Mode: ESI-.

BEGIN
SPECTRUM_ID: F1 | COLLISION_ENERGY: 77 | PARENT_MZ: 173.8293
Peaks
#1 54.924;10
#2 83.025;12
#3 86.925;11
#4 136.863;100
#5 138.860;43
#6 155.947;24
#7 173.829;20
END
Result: Likely inorganic or metal-containing ion. RT = 1132 s

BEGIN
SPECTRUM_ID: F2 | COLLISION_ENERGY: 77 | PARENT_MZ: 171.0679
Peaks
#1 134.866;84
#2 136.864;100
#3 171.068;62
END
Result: Ion formula C9H7N4-; adduct and structure open. This scan alone may not settle the call. RT = 1133 s

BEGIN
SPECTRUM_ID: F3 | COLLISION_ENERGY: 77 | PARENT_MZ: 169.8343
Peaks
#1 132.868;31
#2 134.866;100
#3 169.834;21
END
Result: Likely inorganic or metal-containing ion. This scan alone may not settle the call. RT = 1133 s

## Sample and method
Mass spectrometer: Thermo Orbitrap Exploris 240
Preparation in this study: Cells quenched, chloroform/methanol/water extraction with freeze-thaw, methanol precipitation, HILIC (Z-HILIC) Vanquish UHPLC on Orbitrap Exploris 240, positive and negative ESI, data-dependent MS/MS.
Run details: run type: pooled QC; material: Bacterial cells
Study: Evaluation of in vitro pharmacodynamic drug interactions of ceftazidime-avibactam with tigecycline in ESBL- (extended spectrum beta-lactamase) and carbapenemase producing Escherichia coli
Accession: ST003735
